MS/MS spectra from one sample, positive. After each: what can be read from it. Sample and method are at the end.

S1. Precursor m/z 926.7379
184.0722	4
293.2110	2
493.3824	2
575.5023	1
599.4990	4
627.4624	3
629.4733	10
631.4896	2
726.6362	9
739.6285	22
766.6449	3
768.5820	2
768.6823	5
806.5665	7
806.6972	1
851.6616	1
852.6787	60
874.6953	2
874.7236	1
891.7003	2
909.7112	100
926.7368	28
Best ion formula, uncertain: C55H101NNaO8+. This ion alone may not settle the call. It comes off at 8.5 min.

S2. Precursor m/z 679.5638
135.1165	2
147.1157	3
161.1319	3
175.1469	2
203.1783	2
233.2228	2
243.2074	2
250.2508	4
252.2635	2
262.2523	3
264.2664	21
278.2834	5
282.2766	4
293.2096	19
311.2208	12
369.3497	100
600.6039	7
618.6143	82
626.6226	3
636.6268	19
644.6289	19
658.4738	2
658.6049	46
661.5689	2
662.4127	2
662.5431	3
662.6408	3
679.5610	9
The ion is C45H75O4+. A better scan would help confirm this. Much of the strong signal is not assigned to this ion. It comes off at 8.8 min.

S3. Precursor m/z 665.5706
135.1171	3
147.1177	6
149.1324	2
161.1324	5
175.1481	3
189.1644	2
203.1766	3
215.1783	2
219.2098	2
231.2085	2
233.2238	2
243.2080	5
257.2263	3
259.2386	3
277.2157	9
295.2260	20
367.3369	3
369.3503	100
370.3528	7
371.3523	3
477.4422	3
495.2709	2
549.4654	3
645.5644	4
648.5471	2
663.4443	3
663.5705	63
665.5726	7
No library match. No confident formula. Small ions: 161.1324 C12H17+, 147.1177 C11H15+. It comes off at 8.5 min.

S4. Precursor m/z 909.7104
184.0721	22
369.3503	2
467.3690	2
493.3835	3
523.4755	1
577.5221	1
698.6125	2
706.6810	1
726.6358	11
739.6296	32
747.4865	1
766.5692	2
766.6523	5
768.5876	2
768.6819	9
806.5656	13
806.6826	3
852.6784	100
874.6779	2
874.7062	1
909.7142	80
Best ion formula, uncertain: C55H98NaO8+. It comes off at 8.5 min.

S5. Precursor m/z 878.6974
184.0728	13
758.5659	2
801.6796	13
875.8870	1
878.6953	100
Best ion formula, uncertain: C52H97NO7P+. It comes off at 8.7 min.

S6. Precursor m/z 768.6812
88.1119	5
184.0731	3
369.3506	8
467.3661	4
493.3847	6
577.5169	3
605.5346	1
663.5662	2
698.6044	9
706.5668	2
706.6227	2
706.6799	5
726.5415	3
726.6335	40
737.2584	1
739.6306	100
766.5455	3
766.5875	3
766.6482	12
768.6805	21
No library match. No confident formula. Precursor loses C3H6 to 726.6335. Small ions: 88.1119 C5H14N+. It comes off at 8.5 min.

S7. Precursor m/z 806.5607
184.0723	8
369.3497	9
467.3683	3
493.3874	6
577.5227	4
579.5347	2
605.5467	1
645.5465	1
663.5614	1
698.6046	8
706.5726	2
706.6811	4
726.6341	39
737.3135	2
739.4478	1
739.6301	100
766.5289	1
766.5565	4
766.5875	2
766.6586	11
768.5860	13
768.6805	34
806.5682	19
Best ion formula, uncertain: C46H81NO8P+. A better scan would help confirm this. Much of the strong signal is not assigned to this ion. It comes off at 8.5 min.

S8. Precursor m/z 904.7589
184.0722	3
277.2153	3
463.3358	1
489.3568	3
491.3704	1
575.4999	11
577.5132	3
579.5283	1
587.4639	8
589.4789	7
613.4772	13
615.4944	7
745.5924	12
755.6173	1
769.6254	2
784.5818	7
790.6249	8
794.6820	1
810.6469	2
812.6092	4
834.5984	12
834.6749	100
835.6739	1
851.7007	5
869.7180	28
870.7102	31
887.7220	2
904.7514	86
The ion is C55H102NO8+. A better scan would help confirm this. It comes off at 8.4 min.

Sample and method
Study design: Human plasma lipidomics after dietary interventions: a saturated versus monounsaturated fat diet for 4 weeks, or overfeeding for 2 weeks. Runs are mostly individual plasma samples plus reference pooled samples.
Run details: run type: pooled QC
Title: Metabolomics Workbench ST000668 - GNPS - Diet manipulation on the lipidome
Keywords: Metabolomics Workbench, ST000668, MS analysis
MassIVE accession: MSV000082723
